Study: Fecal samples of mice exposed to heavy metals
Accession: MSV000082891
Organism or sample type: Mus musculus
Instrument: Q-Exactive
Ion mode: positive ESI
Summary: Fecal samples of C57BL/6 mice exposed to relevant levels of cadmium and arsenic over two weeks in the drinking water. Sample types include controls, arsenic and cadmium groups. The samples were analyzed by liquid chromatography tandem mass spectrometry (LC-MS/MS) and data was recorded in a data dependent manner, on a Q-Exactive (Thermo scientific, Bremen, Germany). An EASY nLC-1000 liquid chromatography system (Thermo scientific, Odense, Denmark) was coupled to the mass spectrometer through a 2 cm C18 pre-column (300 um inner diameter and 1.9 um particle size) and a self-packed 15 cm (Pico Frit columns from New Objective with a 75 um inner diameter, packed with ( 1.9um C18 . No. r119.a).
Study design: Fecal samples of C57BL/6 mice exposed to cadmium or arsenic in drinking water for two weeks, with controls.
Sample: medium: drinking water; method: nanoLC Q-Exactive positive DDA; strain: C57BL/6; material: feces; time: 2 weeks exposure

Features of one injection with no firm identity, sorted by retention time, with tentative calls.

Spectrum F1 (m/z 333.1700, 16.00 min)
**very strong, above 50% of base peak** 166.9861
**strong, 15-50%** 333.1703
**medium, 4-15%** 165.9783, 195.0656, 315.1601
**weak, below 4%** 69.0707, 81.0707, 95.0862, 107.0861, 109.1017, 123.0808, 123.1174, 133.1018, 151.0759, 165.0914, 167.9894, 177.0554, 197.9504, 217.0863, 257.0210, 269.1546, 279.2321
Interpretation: Ion formula C19H25O5+; adduct and structure open. A better scan would help confirm this. Some main peaks are unassigned, so the spectrum may be mixed.

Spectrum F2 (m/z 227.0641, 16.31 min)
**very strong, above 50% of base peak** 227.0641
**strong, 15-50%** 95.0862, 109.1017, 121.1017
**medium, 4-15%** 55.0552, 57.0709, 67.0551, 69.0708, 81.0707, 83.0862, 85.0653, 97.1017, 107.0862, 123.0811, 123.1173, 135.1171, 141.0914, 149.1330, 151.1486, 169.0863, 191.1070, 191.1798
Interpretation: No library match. No confident formula.

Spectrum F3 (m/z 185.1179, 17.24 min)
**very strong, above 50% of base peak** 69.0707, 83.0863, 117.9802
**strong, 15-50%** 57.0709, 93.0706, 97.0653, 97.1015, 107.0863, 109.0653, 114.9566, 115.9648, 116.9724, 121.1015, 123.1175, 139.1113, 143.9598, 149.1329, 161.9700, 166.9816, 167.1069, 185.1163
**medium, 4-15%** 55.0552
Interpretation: C10H17O3+; most likely C10H16O3 as [M+H]+. No structure assigned. (p = 0.93)

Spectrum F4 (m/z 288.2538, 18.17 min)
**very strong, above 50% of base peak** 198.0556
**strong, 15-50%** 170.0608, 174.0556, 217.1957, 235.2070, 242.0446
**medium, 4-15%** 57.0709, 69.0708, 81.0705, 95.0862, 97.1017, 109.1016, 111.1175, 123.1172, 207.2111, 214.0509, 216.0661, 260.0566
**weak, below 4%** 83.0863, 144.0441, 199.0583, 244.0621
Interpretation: C16H34NO3+; most likely C16H30O3 as [M+NH4]+. No structure assigned. Some main peaks are unassigned, so the spectrum may be mixed.

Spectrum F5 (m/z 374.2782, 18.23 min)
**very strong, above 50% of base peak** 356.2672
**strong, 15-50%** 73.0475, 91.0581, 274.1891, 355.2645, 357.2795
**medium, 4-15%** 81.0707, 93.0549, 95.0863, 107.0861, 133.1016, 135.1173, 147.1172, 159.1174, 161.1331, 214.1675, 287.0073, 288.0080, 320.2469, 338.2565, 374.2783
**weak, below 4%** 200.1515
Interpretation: Ion formula C24H37O3+; adduct and structure open. The selected precursor is its M+1 isotope peak.

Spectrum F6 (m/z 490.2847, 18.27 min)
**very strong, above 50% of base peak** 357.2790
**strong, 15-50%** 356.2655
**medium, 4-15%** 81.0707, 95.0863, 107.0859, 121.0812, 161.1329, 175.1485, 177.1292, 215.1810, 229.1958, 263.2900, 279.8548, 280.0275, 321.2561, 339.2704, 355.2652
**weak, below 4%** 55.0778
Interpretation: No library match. No confident formula. By mass alone: 161.1329 C12H17+, 95.0863 C7H11+, 81.0707 C6H9+.

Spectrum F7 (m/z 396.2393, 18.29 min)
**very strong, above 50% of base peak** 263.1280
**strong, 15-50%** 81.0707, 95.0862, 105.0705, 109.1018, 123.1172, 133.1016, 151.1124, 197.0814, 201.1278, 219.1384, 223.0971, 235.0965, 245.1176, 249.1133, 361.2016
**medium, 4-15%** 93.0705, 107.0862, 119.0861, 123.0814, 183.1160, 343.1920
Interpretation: C21H34NO6+; most likely C21H30O6 as [M+NH4]+. No structure assigned. (p = 0.85)

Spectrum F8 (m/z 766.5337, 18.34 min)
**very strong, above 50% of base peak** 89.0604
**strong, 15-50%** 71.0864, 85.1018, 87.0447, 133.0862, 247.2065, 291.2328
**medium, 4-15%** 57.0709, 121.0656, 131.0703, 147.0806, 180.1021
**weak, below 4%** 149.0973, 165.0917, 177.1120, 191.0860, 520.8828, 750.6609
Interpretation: Tentatively CCCCCCCCCc1ccc(OCCOCCOCCOCCOCCOCCOCCOCCOCCOCCOCCOCCO)cc1 or a related isomer (C39H72O13, [M+NH4]+). (p = 0.53).
Ranked candidates for C39H72O13 [M+NH4]+: CCCCCCCCCc1ccc(OCCOCCOCCOCCOCCOCCOCCOCCOCCOCCOCCOCCO)cc1, p=0.34 | CCCCCCC(C)(C)c1ccc(OCCOCCOCCOCCOCCOCCOCCOCCOCCOCCOCCOCCO)cc1, p=0.10 | CCC(C)CCC(CC)c1ccc(OCCOCCOCCOCCOCCOCCOCCOCCOCCOCCOCCOCCO)cc1, p=0.06 | CCCCC(CCCC)c1ccc(OCCOCCOCCOCCOCCOCCOCCOCCOCCOCCOCCOCCO)cc1, p=0.03 | something else, p=0.47

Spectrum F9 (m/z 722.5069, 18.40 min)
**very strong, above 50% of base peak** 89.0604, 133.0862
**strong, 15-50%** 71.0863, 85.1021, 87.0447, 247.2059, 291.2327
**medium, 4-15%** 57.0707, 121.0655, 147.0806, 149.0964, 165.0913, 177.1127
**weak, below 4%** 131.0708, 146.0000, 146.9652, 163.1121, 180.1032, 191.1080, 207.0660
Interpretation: Tentatively CCCCCCCCCc1ccc(OCCOCCOCCOCCOCCOCCOCCOCCOCCOCCOCCO)cc1 or a related isomer (C37H68O12, [M+NH4]+). Class: Phenol ethers. (p = 0.53).
Ranked candidates for C37H68O12 [M+NH4]+: CCCCCCCCCc1ccc(OCCOCCOCCOCCOCCOCCOCCOCCOCCOCCOCCO)cc1, p=0.37 | CCCCCCC(C)(C)c1ccc(OCCOCCOCCOCCOCCOCCOCCOCCOCCOCCOCCO)cc1, p=0.11 | CCC(C)CCC(CC)c1ccc(OCCOCCOCCOCCOCCOCCOCCOCCOCCOCCOCCO)cc1, p=0.06 | something else, p=0.46

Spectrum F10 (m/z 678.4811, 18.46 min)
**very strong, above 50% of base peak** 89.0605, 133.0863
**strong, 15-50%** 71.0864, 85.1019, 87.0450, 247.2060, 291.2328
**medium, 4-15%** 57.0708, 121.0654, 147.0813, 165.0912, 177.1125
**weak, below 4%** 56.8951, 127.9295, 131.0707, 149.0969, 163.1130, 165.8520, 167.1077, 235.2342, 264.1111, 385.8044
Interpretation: Tentatively CC(C)CCCCCCc1ccc(OCCOCCOCCOCCOCCOCCOCCOCCOCCOCCO)cc1 or a related isomer (C35H64O11, [M+NH4]+). Class: Phenol ethers. (p = 0.52).
Ranked candidates for C35H64O11 [M+NH4]+: CCCCCCCCCc1ccc(OCCOCCOCCOCCOCCOCCOCCOCCOCCOCCO)cc1, p=0.29 | CCCCCCC(C)(C)c1ccc(OCCOCCOCCOCCOCCOCCOCCOCCOCCOCCO)cc1, p=0.14 | CC(C)C(C)CC(C)(C)c1ccc(OCCOCCOCCOCCOCCOCCOCCOCCOCCOCCO)cc1, p=0.06 | CC(C)CCCCCCc1ccc(OCCOCCOCCOCCOCCOCCOCCOCCOCCOCCO)cc1, p=0.03 | something else, p=0.48

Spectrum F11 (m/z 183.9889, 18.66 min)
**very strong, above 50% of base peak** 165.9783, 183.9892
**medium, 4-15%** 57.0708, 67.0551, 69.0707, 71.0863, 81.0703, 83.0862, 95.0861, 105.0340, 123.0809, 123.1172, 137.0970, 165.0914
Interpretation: Tentative composition C7H6NOS2+. (p = 0.58).
Ranked candidates for C7H5NOS2 [M+H]+: 2-hydroxysulfanyl-1,3-benzothiazole, OSc1nc2ccccc2s1, p=0.42 | something else, p=0.58

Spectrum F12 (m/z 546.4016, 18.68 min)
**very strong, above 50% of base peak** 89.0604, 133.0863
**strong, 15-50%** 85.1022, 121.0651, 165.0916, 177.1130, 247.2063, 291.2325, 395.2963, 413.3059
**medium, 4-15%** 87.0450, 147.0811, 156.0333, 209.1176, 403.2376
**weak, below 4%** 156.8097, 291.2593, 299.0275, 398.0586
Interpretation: Tentatively CCCCCCCCCc1ccc(OCCOCCOCCOCCOCCOCCOCCO)cc1 or a related isomer (C29H52O8, [M+NH4]+). Class: Benzene and substituted derivatives. (p = 0.52).
Ranked candidates for C29H52O8 [M+NH4]+: CCCCCCCCCc1ccc(OCCOCCOCCOCCOCCOCCOCCO)cc1, p=0.21 | CCCCCCC(C)(C)c1ccc(OCCOCCOCCOCCOCCOCCOCCO)cc1, p=0.18 | something else, p=0.61

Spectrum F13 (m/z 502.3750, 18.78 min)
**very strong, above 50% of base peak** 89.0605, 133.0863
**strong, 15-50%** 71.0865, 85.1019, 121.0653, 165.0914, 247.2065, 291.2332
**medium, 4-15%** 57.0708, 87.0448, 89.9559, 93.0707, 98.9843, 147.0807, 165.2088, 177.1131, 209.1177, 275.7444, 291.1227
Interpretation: Tentatively CCCCCCCCCc1ccc(OCCOCCOCCOCCOCCOCCO)cc1 or a related isomer (C27H48O7, [M+NH4]+). Class: Phenol ethers. (p = 0.52).
Ranked candidates for C27H48O7 [M+NH4]+: CCCCCCCCCc1ccc(OCCOCCOCCOCCOCCOCCO)cc1, p=0.41 | CCCCCCC(C)(C)c1ccc(OCCOCCOCCOCCOCCOCCO)cc1, p=0.15 | CCCCCCCCCc1ccccc1OCCOCCOCCOCCOCCOCCO, p=0.05 | something else, p=0.39

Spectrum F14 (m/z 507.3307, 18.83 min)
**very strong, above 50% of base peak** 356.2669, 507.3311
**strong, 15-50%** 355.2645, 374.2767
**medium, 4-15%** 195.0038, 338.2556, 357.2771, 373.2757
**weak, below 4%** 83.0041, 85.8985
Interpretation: Ion formula C27H48NaO7+; adduct and structure open. Another ion of the same compound would help confirm this.

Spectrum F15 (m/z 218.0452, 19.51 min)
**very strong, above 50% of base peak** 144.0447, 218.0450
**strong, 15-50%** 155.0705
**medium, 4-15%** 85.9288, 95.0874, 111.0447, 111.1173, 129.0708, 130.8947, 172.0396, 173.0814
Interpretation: Tentative composition C11H8NO4+.

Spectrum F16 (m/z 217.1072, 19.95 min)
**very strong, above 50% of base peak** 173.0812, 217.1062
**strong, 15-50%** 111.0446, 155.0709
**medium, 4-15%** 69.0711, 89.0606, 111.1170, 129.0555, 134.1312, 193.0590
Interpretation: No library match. Candidate ion formulas, none certain: C10H17O5+ (80% of fragment height). If right, neutral C10H16O5, [M+H]+. By mass alone: 111.1170 C8H15+, 111.0446 C6H7O2+, 89.0606 C4H9O2+.
